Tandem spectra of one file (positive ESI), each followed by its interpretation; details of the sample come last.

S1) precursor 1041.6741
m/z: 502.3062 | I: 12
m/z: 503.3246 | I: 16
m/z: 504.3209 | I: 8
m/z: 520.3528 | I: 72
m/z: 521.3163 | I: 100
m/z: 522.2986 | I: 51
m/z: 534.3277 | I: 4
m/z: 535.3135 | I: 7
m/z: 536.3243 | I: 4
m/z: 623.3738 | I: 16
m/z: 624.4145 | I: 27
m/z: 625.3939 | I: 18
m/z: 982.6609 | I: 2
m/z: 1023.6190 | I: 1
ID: Ion formula probably C52H101N2O14P2+. The selected precursor is its M+2 isotope peak. Eluted at 408 s.

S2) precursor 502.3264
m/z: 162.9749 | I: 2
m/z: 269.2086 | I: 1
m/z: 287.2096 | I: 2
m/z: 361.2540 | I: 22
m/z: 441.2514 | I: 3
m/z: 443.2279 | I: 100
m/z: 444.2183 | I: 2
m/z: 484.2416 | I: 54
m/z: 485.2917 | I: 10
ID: Ion formula probably C26H49NO6P+. This scan alone may not settle the call. Eluted at 408 s.

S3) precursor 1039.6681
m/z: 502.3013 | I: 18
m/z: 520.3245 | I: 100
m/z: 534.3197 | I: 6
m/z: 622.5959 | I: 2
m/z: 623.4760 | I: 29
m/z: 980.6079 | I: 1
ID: Ion formula probably C52H101N2O14P2+. This scan alone may not settle the call. Some main peaks are unassigned, so the spectrum may be mixed. Eluted at 412 s.

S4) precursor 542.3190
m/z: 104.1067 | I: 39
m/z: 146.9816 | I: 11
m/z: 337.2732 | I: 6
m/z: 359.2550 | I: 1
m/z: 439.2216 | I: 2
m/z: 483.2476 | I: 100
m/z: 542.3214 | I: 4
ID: Ion C26H50NNaO7P+, likely [M+Na]+ of C26H50NO7P; structure open. Likely class: Glycerophospholipids. Eluted at 413 s.
Fragment ions: m/z 542.3214 C26H50NNaO7P+ precursor; m/z 483.2476 C23H41NaO7P+ (C3H9N lost); m/z 337.2732 C21H37O3+; m/z 146.9816 C2H5NaO4P+; m/z 104.1067 C5H14NO+

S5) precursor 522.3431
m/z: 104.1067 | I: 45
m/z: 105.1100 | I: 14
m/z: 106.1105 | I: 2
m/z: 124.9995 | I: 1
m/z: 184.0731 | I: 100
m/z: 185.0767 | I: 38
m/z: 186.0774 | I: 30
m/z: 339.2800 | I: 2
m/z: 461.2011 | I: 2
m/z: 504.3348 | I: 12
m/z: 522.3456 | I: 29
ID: A weak lead: LPC 18:2, C26H50NO7P, [M+H]+. The selected precursor is its M+2 isotope peak. Eluted at 413 s.

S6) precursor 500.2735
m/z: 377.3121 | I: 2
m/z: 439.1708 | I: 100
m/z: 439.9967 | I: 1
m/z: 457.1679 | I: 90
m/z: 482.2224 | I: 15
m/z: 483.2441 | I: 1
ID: Composition C23H44NNaO7P+; not identified further. This scan alone may not settle the call. Some main peaks are unassigned, so the spectrum may be mixed. Eluted at 419 s.

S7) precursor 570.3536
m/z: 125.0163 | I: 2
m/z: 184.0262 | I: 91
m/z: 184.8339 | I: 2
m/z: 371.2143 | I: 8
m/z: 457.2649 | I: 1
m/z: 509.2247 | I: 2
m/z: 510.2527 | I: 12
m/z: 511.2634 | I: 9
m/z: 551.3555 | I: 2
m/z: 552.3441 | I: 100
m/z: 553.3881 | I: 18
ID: Composition C30H53NO7P+; not identified further. This scan alone may not settle the call. Some main peaks are unassigned, so the spectrum may be mixed. Eluted at 420 s.

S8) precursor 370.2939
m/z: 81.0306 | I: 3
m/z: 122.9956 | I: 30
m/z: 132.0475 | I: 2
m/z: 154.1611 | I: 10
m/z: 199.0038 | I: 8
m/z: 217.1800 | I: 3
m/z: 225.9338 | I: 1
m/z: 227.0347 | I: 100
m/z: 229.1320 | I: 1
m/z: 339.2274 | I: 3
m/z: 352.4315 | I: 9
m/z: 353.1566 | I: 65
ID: Ion formula probably C21H40NO4+. This scan alone may not settle the call. Some main peaks are unassigned, so the spectrum may be mixed. Eluted at 423 s.

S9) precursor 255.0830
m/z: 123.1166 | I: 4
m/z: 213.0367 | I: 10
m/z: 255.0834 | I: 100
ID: Tentatively 2-Isopropylthioxanthone, CC(C)c1ccc2sc3ccccc3c(=O)c2c1 or a related isomer (C16H14OS, [M+H]+). Eluted at 424 s.
Structure candidates for C16H14OS [M+H]+, most likely first: 0.37 2-Isopropylthioxanthone, CC(C)c1ccc2sc3ccccc3c(=O)c2c1; 0.07 4-propan-2-ylthioxanthen-9-one, CC(C)c1cccc2c(=O)c3ccccc3sc12; 0.03 Isopropylthioxanthone, CC(C)c1cccc2sc3ccccc3c(=O)c12; 0.53 other
Fragment ions: m/z 255.0834 C16H15OS+ precursor; m/z 213.0367 C13H9OS+ (C3H6 lost)

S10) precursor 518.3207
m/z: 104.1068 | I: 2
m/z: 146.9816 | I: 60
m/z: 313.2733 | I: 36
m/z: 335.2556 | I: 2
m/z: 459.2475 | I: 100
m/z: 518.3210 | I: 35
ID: A weak lead: LPC 16:0, C24H50NO7P, [M+Na]+. Eluted at 426 s.
Fragment ions: m/z 518.3210 C24H50NNaO7P+ precursor; m/z 459.2475 C21H41NaO7P+ (C3H9N lost); m/z 313.2733 C19H37O3+; m/z 146.9816 C2H5NaO4P+

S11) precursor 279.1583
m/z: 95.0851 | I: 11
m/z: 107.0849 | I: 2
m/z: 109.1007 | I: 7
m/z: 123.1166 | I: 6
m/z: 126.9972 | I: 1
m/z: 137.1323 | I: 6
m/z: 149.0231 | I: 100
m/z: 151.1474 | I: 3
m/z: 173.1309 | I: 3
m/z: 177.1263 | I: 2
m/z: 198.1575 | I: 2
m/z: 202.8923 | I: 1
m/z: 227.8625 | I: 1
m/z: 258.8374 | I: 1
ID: Tentatively Dibutyl phthalate, CCCCOC(=O)c1ccccc1C(=O)OCCCC or a related isomer (C16H22O4, [M+H]+). Likely class: Benzene and substituted derivatives. Eluted at 427 s.
Structure candidates for C16H22O4 [M+H]+, most likely first: 0.51 Dibutyl phthalate, CCCCOC(=O)c1ccccc1C(=O)OCCCC; 0.07 Diisobutyl phthalate, CC(C)COC(=O)c1ccccc1C(=O)OCC(C)C; 0.05 MEHP, CCCCC(CC)COC(=O)c1ccccc1C(=O)O; 0.37 other
Fragment ions: m/z 149.0231 C8H5O3+; m/z 137.1323 C10H17+; m/z 123.1166 C9H15+; m/z 109.1007 C8H13+; m/z 95.0851 C7H11+

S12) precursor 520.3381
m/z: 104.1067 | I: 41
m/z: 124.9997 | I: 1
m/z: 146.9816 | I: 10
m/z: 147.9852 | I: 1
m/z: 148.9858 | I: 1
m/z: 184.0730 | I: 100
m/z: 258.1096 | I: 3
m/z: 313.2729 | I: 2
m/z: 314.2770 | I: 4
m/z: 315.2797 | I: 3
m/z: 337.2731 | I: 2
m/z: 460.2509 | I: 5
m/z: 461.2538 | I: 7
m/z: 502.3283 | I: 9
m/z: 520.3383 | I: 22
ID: Ion C26H51NO7P+, likely [M+H]+ of C26H50NO7P; structure open. Likely class: Glycerophospholipids. Eluted at 429 s.
Fragment ions: m/z 520.3383 C26H51NO7P+ precursor; m/z 502.3283 C26H49NO6P+ (H2O lost); m/z 184.0730 C5H15NO4P+; m/z 104.1067 C5H14NO+

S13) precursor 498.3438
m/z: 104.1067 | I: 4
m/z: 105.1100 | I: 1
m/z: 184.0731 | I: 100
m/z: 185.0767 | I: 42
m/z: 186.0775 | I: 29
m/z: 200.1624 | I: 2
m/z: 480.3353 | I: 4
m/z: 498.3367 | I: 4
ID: Ion formula probably C24H51NO7P+. The selected precursor is its M+2 isotope peak. Eluted at 430 s.

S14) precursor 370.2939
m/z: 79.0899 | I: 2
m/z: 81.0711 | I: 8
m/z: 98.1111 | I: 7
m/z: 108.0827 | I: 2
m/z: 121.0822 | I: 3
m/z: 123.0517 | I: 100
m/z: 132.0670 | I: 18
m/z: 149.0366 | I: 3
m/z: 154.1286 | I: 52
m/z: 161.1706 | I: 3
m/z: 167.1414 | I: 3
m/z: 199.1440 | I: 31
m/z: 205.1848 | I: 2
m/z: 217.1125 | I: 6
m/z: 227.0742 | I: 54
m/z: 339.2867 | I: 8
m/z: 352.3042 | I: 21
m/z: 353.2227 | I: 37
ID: Ion formula probably C21H40NO4+. Some main peaks are unassigned, so the spectrum may be mixed. Eluted at 433 s.

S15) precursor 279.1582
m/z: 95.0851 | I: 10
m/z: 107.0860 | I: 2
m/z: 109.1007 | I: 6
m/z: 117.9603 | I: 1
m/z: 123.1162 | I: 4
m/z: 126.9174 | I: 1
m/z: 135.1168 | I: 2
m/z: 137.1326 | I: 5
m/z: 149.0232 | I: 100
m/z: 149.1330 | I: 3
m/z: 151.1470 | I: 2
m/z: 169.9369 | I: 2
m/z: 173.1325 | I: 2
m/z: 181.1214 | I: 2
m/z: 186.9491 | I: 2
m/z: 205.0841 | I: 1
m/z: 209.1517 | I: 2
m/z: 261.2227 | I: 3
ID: Tentatively Dibutyl phthalate, CCCCOC(=O)c1ccccc1C(=O)OCCCC or a related isomer (C16H22O4, [M+H]+). Likely class: Benzene and substituted derivatives. Eluted at 436 s.
Structure candidates for C16H22O4 [M+H]+, most likely first: 0.50 Dibutyl phthalate, CCCCOC(=O)c1ccccc1C(=O)OCCCC; 0.07 Diisobutyl phthalate, CC(C)COC(=O)c1ccccc1C(=O)OCC(C)C; 0.05 MEHP, CCCCC(CC)COC(=O)c1ccccc1C(=O)O; 0.38 other
Fragment ions: m/z 149.0232 C8H5O3+; m/z 137.1326 C10H17+; m/z 109.1007 C8H13+; m/z 95.0851 C7H11+

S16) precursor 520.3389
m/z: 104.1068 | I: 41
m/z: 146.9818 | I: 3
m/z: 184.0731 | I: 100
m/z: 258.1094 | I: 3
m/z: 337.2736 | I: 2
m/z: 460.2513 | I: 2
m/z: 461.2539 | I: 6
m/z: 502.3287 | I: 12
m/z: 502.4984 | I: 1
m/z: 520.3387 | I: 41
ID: Ion C26H51NO7P+, likely [M+H]+ of C26H50NO7P; structure open. Likely class: Glycerophospholipids. Eluted at 438 s.
Fragment ions: m/z 520.3387 C26H51NO7P+ precursor; m/z 502.3287 C26H49NO6P+ (H2O lost); m/z 184.0731 C5H15NO4P+; m/z 104.1068 C5H14NO+

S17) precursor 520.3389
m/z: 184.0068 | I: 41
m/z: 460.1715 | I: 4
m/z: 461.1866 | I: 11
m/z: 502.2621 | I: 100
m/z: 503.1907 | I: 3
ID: Composition C26H51NO7P+; not identified further. This scan alone may not settle the call. Some main peaks are unassigned, so the spectrum may be mixed. Eluted at 439 s.

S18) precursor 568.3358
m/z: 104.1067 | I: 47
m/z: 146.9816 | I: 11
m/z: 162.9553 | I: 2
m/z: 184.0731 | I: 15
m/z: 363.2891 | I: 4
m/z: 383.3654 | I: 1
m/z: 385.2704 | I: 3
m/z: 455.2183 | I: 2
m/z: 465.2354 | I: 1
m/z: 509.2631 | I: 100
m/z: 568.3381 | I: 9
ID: Ion C28H52NNaO7P+, likely [M+Na]+ of C28H52NO7P; structure open. Likely class: Glycerophospholipids. Eluted at 440 s.
Fragment ions: m/z 568.3381 C28H52NNaO7P+ precursor; m/z 509.2631 C25H43NaO7P+ (C3H9N lost); m/z 146.9816 C2H5NaO4P+; m/z 104.1067 C5H14NO+

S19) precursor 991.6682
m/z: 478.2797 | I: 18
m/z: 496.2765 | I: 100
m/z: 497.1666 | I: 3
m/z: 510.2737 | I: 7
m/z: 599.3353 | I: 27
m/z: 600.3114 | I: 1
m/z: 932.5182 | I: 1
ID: Composition C48H101N2O14P2+; not identified further. This scan alone may not settle the call. Eluted at 443 s.

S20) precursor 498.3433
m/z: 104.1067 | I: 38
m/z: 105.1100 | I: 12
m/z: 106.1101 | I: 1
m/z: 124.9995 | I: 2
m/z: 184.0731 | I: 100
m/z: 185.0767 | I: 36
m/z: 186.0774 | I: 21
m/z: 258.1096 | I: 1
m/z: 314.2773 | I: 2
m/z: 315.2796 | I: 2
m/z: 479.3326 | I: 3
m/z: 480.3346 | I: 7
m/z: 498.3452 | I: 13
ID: Ion formula probably C24H51NO7P+. The selected precursor is its M+2 isotope peak. Eluted at 443 s.

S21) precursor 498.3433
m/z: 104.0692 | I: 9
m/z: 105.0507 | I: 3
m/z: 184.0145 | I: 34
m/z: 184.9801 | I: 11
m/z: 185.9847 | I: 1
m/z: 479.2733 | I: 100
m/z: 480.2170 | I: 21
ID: Ion formula probably C24H51NO7P+. The selected precursor is its M+2 isotope peak. Eluted at 443 s.

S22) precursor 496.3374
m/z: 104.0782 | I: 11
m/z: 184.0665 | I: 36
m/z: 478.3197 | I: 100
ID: Ion formula probably C24H51NO7P+. This scan alone may not settle the call. Eluted at 445 s.

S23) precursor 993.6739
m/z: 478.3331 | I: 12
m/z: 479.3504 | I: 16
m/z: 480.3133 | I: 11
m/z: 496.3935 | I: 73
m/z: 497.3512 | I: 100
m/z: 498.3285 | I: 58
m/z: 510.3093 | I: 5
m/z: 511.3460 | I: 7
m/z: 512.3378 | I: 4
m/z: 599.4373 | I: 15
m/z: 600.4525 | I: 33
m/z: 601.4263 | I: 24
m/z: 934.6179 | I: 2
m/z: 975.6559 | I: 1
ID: Ion formula probably C48H101N2O14P2+. The selected precursor is its M+2 isotope peak. Eluted at 447 s.

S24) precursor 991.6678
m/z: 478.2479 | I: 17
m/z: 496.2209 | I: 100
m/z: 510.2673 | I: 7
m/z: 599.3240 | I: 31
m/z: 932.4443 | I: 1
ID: Composition C48H101N2O14P2+; not identified further. This scan alone may not settle the call. Eluted at 452 s.
Fragment ions: m/z 496.2209 C21H40NO8P2+

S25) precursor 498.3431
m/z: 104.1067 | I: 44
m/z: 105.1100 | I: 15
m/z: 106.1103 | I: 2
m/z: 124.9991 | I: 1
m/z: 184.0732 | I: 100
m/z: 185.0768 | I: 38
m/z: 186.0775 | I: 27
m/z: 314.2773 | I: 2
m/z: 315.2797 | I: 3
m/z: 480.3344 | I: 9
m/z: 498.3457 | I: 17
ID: Ion formula probably C24H51NO7P+. The selected precursor is its M+2 isotope peak. Eluted at 453 s.

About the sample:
MS platform: LTQ Velos ETD
Method: LC-MS/MS lipidomics positive mode
Run type: pooled QC
Title: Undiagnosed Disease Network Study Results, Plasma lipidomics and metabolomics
